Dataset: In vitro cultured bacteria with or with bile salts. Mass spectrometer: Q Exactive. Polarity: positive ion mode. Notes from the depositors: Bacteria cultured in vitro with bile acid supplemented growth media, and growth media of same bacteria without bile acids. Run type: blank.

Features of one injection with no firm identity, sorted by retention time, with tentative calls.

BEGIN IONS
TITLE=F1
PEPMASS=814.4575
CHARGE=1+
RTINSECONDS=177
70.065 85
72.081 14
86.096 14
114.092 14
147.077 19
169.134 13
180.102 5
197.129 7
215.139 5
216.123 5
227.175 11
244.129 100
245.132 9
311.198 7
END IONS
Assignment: Tentative composition C37H64N7O13+.
Assigned peaks: 244.129: C10H18N3O4+; 227.175: C12H23N2O2+; 216.123: C10H18NO4+; 215.139: C10H19N2O3+; 197.129: C10H17N2O2+; 180.102: C10H14NO2+; 169.134: C9H17N2O+; 147.077: C5H11N2O3+; 114.092: C6H12NO+; 86.096: C5H12N+; 72.081: C4H10N+; 70.065: C4H8N+

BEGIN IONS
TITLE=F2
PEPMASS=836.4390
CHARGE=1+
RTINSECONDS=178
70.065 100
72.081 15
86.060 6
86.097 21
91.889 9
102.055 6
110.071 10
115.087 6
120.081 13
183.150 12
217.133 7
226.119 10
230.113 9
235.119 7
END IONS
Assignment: Tentative composition C37H63N7NaO13+. Another ion of the same compound would help confirm this.
Assigned peaks: 235.119: C11H15N4O2+; 226.119: C10H16N3O3+; 217.133: C13H17N2O+; 183.150: C10H19N2O+; 120.081: C8H10N+; 115.087: C5H11N2O+; 110.071: C5H8N3+; 102.055: C4H8NO2+; 86.097: C5H12N+; 86.060: C4H8NO+; 72.081: C4H10N+; 70.065: C4H8N+

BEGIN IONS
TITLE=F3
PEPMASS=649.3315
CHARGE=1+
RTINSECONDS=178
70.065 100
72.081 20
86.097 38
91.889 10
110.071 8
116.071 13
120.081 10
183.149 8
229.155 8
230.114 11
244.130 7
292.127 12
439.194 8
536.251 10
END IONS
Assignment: [M+Na]+ of C32H46N6O7; a weak lead is Isoleucine, L-prolyl-phenylalanyl-prolylglycyl-prolyl-, CCC(C)C(NC(=O)C1CCCN1C(=O)CNC(=O)C1CCCN1C(=O)C(Cc1ccccc1)NC(=O)C1CCCN1)C(=O)O or something close to it. Class: Polypeptides. Another ion of the same compound would help confirm this.
Assigned peaks: 292.127: C12H19N3NaO4+; 244.130: C10H18N3O4+; 230.114: C9H16N3O4+; 229.155: C11H21N2O3+; 183.149: C10H19N2O+; 120.081: C8H10N+; 116.071: C5H10NO2+; 110.071: C5H8N3+; 86.097: C5H12N+; 72.081: C4H10N+; 70.065: C4H8N+

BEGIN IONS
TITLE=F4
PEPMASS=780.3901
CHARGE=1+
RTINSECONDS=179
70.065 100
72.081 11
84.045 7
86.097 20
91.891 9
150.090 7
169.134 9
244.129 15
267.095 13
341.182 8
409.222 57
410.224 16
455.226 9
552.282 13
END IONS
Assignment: Likely formula C37H55N7O10 ([M+Na]+, ion C37H55N7NaO10+).
Assigned peaks: 267.095: C10H16N2NaO5+; 169.134: C9H17N2O+; 150.090: C7H13NNaO+; 86.097: C5H12N+; 84.045: C4H6NO+; 72.081: C4H10N+; 70.065: C4H8N+

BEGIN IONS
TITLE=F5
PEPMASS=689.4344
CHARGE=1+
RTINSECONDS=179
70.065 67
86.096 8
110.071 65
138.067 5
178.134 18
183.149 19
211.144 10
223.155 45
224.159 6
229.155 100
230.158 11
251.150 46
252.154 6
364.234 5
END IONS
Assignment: [M+H]+ of C34H56N8O7; a weak lead is CC(C)CC(NC(=O)C1CCCN1C(=O)C(CC(C)C)NC(=O)C1CCCN1C(=O)C(CC(C)C)NC(=O)C(N)Cc1cnc[nH]1)C(=O)O or something close to it.
Structure candidates for C34H56N8O7 [M+H]+, most likely first: CC(C)CC(NC(=O)C1CCCN1C(=O)C(CC(C)C)NC(=O)C1CCCN1C(=O)C(CC(C)C)NC(=O)C(N)Cc1cnc[nH]1)C(=O)O 0.31; CC(C)CC(N)C(=O)NC(Cc1cnc[nH]1)C(=O)NC(CC(C)C)C(=O)N1CCCC1C(=O)NC(CC(C)C)C(=O)N1CCCC1C(=O)O 0.04; something else 0.65
Assigned peaks: 229.155: C11H21N2O3+; 223.155: C11H19N4O+; 211.144: C11H19N2O2+; 183.149: C10H19N2O+; 178.134: C10H16N3+; 138.067: C6H8N3O+; 110.071: C5H8N3+; 86.096: C5H12N+; 70.065: C4H8N+

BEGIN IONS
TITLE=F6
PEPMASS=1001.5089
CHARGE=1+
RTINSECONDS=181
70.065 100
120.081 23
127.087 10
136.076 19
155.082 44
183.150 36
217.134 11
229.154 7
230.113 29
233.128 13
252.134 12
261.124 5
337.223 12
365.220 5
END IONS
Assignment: [M+H]+ of C50H68N10O12; a weak lead is CCC(C)C(NC(=O)C1CCCN1C(=O)CNC(=O)C1CCCN1C(=O)C(Cc1ccccc1)NC(=O)C1CCCN1C(=O)C(N)Cc1ccc(O)cc1)C(=O)N1CCCC1C(=O)NC(CC(N)=O)C(=O)O or something close to it.
Structure candidates for C50H68N10O12 [M+H]+, most likely first: CCC(C)C(NC(=O)C1CCCN1C(=O)CNC(=O)C1CCCN1C(=O)C(Cc1ccccc1)NC(=O)C1CCCN1C(=O)C(N)Cc1ccc(O)cc1)C(=O)N1CCCC1C(=O)NC(CC(N)=O)C(=O)O 0.41; something else 0.59
Assigned peaks: 261.124: C14H17N2O3+; 252.134: C12H18N3O3+; 233.128: C13H17N2O2+; 230.113: C9H16N3O4+; 229.154: C11H21N2O3+; 217.134: C13H17N2O+; 183.150: C10H19N2O+; 155.082: C7H11N2O2+; 136.076: C8H10NO+; 127.087: C6H11N2O+; 120.081: C8H10N+; 70.065: C4H8N+

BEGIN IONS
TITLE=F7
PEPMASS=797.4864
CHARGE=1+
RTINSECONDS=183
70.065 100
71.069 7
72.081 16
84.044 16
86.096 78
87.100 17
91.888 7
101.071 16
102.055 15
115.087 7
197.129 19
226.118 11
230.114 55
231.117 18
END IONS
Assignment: Low-mass fragments fit 115.087 C5H11N2O+, 102.055 C4H8NO2+, 101.071 C4H9N2O+, 86.096 C5H12N+, 84.044 C4H6NO+, 72.081 C4H10N+, 70.065 C4H8N+.

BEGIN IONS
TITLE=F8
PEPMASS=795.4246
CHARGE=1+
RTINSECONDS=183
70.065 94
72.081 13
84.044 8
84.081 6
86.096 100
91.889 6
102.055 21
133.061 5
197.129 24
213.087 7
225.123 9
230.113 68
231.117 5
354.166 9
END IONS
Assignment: Likely formula C36H58N8O12 ([M+H]+, ion C36H59N8O12+).
Assigned peaks: 354.166: C16H24N3O6+; 230.113: C9H16N3O4+; 225.123: C11H17N2O3+; 213.087: C9H13N2O4+; 197.129: C10H17N2O2+; 133.061: C4H9N2O3+; 102.055: C4H8NO2+; 86.096: C5H12N+; 84.081: C5H10N+; 84.044: C4H6NO+; 72.081: C4H10N+; 70.065: C4H8N+

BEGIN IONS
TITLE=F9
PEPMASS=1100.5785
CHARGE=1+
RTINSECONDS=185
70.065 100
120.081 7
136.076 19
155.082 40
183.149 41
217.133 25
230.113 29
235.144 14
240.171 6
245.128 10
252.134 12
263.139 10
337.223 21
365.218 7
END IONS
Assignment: [M+H]+ of C55H77N11O13; a weak lead is CCC(C)C(NC(=O)C1CCCN1C(=O)CNC(=O)C1CCCN1C(=O)C(Cc1ccccc1)NC(=O)C1CCCN1C(=O)C(Cc1ccc(O)cc1)NC(=O)C(N)C(C)C)C(=O)N1CCCC1C(=O)NC(CC(N)=O)C(=O)O or something close to it. Class: Carboxylic acids and derivatives.
Structure candidates for C55H77N11O13 [M+H]+, most likely first: CCC(C)C(NC(=O)C1CCCN1C(=O)CNC(=O)C1CCCN1C(=O)C(Cc1ccccc1)NC(=O)C1CCCN1C(=O)C(Cc1ccc(O)cc1)NC(=O)C(N)C(C)C)C(=O)N1CCCC1C(=O)NC(CC(N)=O)C(=O)O 0.56; something else 0.44
Assigned peaks: 263.139: C14H19N2O3+; 252.134: C12H18N3O3+; 245.128: C14H17N2O2+; 240.171: C12H22N3O2+; 235.144: C13H19N2O2+; 230.113: C9H16N3O4+; 217.133: C13H17N2O+; 183.149: C10H19N2O+; 155.082: C7H11N2O2+; 136.076: C8H10NO+; 120.081: C8H10N+; 70.065: C4H8N+

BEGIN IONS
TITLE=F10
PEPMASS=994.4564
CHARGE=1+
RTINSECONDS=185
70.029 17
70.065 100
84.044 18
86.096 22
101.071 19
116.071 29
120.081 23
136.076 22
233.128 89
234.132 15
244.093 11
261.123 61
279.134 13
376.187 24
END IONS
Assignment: Low-mass fragments fit 136.076 C8H10NO+, 120.081 C8H10N+, 116.071 C5H10NO2+, 101.071 C4H9N2O+, 86.096 C5H12N+, 84.044 C4H6NO+, 70.065 C4H8N+, 70.029 C3H4NO+.

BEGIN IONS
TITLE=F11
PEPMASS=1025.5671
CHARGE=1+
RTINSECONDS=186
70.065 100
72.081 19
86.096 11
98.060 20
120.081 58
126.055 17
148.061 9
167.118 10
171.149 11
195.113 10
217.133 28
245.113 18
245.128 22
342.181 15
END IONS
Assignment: Tentative composition C50H77N10O13+.
Assigned peaks: 342.181: C19H24N3O3+; 245.128: C14H17N2O2+; 245.113: C10H17N2O5+; 217.133: C13H17N2O+; 195.113: C10H15N2O2+; 171.149: C9H19N2O+; 167.118: C9H15N2O+; 148.061: C5H10NO4+; 126.055: C6H8NO2+; 120.081: C8H10N+; 98.060: C5H8NO+; 86.096: C5H12N+; 72.081: C4H10N+; 70.065: C4H8N+

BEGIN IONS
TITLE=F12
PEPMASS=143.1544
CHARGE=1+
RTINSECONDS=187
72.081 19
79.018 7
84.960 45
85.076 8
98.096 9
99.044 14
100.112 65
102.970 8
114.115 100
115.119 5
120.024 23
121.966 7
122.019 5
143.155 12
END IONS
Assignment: Likely formula C8H18N2 ([M+H]+, ion C8H19N2+).
Assigned peaks: 143.155: C8H19N2+ precursor; 100.112: C6H14N+ loss of C2H5N; 98.096: C6H12N+ loss of C2H7N; 85.076: C4H9N2+ loss of C4H10; 72.081: C4H10N+ loss of C4H9N

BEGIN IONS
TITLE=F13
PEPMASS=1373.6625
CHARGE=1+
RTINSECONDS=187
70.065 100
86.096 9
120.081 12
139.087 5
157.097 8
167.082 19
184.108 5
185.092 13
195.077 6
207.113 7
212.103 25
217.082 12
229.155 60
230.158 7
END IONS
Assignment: Low-mass fragments fit 167.082 C8H11N2O2+, 157.097 C7H13N2O2+, 120.081 C8H10N+, 86.096 C5H12N+, 70.065 C4H8N+.

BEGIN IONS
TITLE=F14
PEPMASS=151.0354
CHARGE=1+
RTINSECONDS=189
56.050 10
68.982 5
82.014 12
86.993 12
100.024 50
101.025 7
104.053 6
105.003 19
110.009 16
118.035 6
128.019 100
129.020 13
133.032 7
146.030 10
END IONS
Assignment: Reads as magnesium adduct ion (MgC5H7N2O2+).

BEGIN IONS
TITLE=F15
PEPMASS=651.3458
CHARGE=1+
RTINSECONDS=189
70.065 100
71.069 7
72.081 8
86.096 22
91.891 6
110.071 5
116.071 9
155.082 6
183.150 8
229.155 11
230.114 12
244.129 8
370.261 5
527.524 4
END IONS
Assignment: [M+Na]+ of C32H48N6O7; a weak lead is CCC(C)C(NC(=O)C1CCCN1C(=O)C(Cc1ccccc1)NC(=O)C1CCCN1C(=O)CN)C(=O)NC(C(=O)O)C(C)C or something close to it. Class: Polypeptides. Another ion of the same compound would help confirm this.
Assigned peaks: 370.261: C21H32N5O+; 244.129: C10H18N3O4+; 230.114: C9H16N3O4+; 229.155: C11H21N2O3+; 183.150: C10H19N2O+; 155.082: C7H11N2O2+; 116.071: C5H10NO2+; 110.071: C5H8N3+; 86.096: C5H12N+; 72.081: C4H10N+; 70.065: C4H8N+

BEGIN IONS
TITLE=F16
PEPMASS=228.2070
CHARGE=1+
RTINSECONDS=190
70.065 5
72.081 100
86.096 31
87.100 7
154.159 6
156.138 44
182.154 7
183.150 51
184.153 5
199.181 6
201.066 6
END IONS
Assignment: The ion is C12H26N3O+. This scan alone may not settle the call.
Assigned peaks: 199.181: C11H23N2O+ loss of CH3N; 183.150: C10H19N2O+ loss of C2H7N; 182.154: C11H20NO+ loss of CH6N2; 156.138: C9H18NO+ loss of C3H8N2; 154.159: C10H20N+ loss of C2H6N2O; 86.096: C5H12N+ loss of C7H14N2O; 72.081: C4H10N+ loss of C8H16N2O; 70.065: C4H8N+ loss of C8H18N2O

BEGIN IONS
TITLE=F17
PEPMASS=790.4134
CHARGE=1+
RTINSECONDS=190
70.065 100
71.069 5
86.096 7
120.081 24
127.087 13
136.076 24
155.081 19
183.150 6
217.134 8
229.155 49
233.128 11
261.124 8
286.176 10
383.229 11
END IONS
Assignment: [M+H]+ of C41H55N7O9; a weak lead is CCC(C)C(NC(=O)C1CCCN1C(=O)CNC(=O)C1CCCN1C(=O)C(Cc1ccccc1)NC(=O)C1CCCN1C(=O)C(N)Cc1ccc(O)cc1)C(=O)O or something close to it.
Structure candidates for C41H55N7O9 [M+H]+, most likely first: CCC(C)C(NC(=O)C1CCCN1C(=O)CNC(=O)C1CCCN1C(=O)C(Cc1ccccc1)NC(=O)C1CCCN1C(=O)C(N)Cc1ccc(O)cc1)C(=O)O 0.70; CC(C)CC(NC(=O)C1CCCN1C(=O)CNC(=O)C1CCCN1C(=O)C(Cc1ccccc1)NC(=O)C1CCCN1C(=O)C(N)Cc1ccc(O)cc1)C(=O)O (in silico) 0.03; something else 0.27
Assigned peaks: 286.176: C13H24N3O4+; 261.124: C14H17N2O3+; 233.128: C13H17N2O2+; 229.155: C11H21N2O3+; 217.134: C13H17N2O+; 183.150: C10H19N2O+; 155.081: C7H11N2O2+; 136.076: C8H10NO+; 127.087: C6H11N2O+; 120.081: C8H10N+; 86.096: C5H12N+; 70.065: C4H8N+

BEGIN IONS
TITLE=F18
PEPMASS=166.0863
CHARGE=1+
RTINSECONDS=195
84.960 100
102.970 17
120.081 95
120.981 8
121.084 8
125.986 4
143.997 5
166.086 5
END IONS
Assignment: [M+H]+ of C9H11NO2; best candidate, uncertain: Phenylalanine, NC(Cc1ccccc1)C(=O)O. Much of the strong signal is not assigned to this ion.

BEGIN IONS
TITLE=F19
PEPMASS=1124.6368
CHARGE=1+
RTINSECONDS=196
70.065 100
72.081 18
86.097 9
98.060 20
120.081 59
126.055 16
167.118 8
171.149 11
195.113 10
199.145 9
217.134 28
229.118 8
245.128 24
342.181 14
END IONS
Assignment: Low-mass fragments fit 171.149 C9H19N2O+, 167.118 C9H15N2O+, 126.055 C6H8NO2+, 120.081 C8H10N+, 98.060 C5H8NO+, 86.097 C5H12N+, 72.081 C4H10N+, 70.065 C4H8N+.

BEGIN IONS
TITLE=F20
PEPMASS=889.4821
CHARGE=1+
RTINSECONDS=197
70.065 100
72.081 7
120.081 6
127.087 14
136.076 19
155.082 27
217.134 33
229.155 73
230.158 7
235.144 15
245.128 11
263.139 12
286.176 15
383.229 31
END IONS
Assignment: [M+H]+ of C46H64N8O10; a weak lead is CCC(C)C(NC(=O)C1CCCN1C(=O)CNC(=O)C1CCCN1C(=O)C(Cc1ccccc1)NC(=O)C1CCCN1C(=O)C(Cc1ccc(O)cc1)NC(=O)C(N)C(C)C)C(=O)O or something close to it. Class: Carboxylic acids and derivatives.
Structure candidates for C46H64N8O10 [M+H]+, most likely first: CCC(C)C(NC(=O)C1CCCN1C(=O)CNC(=O)C1CCCN1C(=O)C(Cc1ccccc1)NC(=O)C1CCCN1C(=O)C(Cc1ccc(O)cc1)NC(=O)C(N)C(C)C)C(=O)O 0.23; CCC(C)C(NC(=O)C1CCCN1C(=O)CNC(=O)C1CCCN1C(=O)C(Cc1ccccc1)NC(=O)C1CCCN1C(=O)C(NC(=O)C(N)Cc1ccc(O)cc1)C(C)C)C(=O)O (in silico) 0.03; something else 0.74
Assigned peaks: 286.176: C13H24N3O4+; 263.139: C14H19N2O3+; 245.128: C14H17N2O2+; 235.144: C13H19N2O2+; 229.155: C11H21N2O3+; 217.134: C13H17N2O+; 155.082: C7H11N2O2+; 136.076: C8H10NO+; 127.087: C6H11N2O+; 120.081: C8H10N+; 72.081: C4H10N+; 70.065: C4H8N+

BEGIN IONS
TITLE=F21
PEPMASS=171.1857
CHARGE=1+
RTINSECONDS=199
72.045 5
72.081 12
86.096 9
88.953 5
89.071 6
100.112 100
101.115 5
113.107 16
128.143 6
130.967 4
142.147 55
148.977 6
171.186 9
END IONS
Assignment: Likely formula C10H22N2 ([M+H]+, ion C10H23N2+).
Structure candidates for C10H22N2 [M+H]+, most likely first: N,N,N',N'-tetraethylethene-1,2-diamine, CCN(C=CN(CC)CC)CC 0.17; something else 0.83
Assigned peaks: 171.186: C10H23N2+ precursor; 128.143: C8H18N+ loss of C2H5N; 113.107: C6H13N2+ loss of C4H10; 100.112: C6H14N+ loss of C4H9N; 86.096: C5H12N+ loss of C5H11N; 72.081: C4H10N+ loss of C6H13N

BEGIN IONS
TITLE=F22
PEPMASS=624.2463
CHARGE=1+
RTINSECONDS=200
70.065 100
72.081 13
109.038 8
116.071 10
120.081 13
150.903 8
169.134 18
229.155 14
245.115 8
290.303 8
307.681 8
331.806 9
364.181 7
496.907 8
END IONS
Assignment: Likely formula C29H39N5O7S ([M+Na]+, ion C29H39N5NaO7S+). Another ion of the same compound would help confirm this.
Assigned peaks: 245.115: C13H18NaO3+; 229.155: C11H21N2O3+; 169.134: C9H17N2O+; 120.081: C8H10N+; 116.071: C5H10NO2+; 109.038: C3H6N2NaO+; 72.081: C4H10N+; 70.065: C4H8N+

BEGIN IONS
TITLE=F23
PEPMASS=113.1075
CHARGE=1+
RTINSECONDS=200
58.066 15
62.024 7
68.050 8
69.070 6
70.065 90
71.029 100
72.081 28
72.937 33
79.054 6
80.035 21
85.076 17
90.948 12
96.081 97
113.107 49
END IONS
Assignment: Likely formula C6H12N2 ([M+H]+, ion C6H13N2+).
Assigned peaks: 113.107: C6H13N2+ precursor; 96.081: C6H10N+ loss of NH3; 85.076: C4H9N2+ loss of C2H4; 72.081: C4H10N+ loss of C2H3N; 70.065: C4H8N+ loss of C2H5N; 69.070: C5H9+ loss of CH4N2; 68.050: C4H6N+ loss of C2H7N; 58.066: C3H8N+ loss of C3H5N

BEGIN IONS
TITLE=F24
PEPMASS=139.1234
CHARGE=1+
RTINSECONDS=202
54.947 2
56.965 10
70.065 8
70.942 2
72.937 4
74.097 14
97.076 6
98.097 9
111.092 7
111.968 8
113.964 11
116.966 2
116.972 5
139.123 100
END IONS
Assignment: Tentative composition C8H15N2+. This scan alone may not settle the call.
Assigned peaks: 139.123: C8H15N2+ precursor; 111.092: C6H11N2+ loss of C2H4; 98.097: C6H12N+ loss of C2H3N; 97.076: C5H9N2+ loss of C3H6; 74.097: C4H12N+ loss of C4H3N; 70.065: C4H8N+ loss of C4H7N

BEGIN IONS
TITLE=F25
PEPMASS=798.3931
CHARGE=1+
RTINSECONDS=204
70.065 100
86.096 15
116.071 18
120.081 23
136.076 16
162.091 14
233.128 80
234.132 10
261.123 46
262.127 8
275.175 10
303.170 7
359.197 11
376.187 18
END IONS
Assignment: Tentative composition C40H56N5O12+.
Assigned peaks: 376.187: C19H26N3O5+; 359.197: C20H27N2O4+; 303.170: C17H23N2O3+; 275.175: C16H23N2O2+; 261.123: C14H17N2O3+; 233.128: C13H17N2O2+; 162.091: C10H12NO+; 136.076: C8H10NO+; 120.081: C8H10N+; 116.071: C5H10NO2+; 86.096: C5H12N+; 70.065: C4H8N+

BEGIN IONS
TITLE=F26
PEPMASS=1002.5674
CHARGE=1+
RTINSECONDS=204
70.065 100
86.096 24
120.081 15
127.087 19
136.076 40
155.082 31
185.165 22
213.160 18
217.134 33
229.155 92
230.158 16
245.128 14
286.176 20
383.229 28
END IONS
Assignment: Likely formula C52H75N9O11 ([M+H]+, ion C52H76N9O11+).
Assigned peaks: 286.176: C13H24N3O4+; 245.128: C14H17N2O2+; 229.155: C11H21N2O3+; 217.134: C13H17N2O+; 213.160: C11H21N2O2+; 185.165: C10H21N2O+; 155.082: C7H11N2O2+; 136.076: C8H10NO+; 127.087: C6H11N2O+; 120.081: C8H10N+; 86.096: C5H12N+; 70.065: C4H8N+

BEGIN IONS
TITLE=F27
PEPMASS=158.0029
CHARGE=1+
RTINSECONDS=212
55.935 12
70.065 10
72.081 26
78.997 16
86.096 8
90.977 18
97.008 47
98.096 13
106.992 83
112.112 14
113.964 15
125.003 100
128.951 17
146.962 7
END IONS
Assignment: No annotation.

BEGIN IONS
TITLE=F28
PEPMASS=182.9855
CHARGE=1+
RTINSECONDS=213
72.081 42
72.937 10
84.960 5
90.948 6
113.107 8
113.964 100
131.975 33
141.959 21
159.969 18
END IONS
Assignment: Reads as iron adduct ion (FeC5H7N2O2+).

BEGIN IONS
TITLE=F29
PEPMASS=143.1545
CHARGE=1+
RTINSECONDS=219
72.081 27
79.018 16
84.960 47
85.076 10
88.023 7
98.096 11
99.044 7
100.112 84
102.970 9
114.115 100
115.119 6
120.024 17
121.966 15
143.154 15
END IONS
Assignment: Likely formula C8H18N2 ([M+H]+, ion C8H19N2+).
Assigned peaks: 143.154: C8H19N2+ precursor; 100.112: C6H14N+ loss of C2H5N; 98.096: C6H12N+ loss of C2H7N; 85.076: C4H9N2+ loss of C4H10; 72.081: C4H10N+ loss of C4H9N
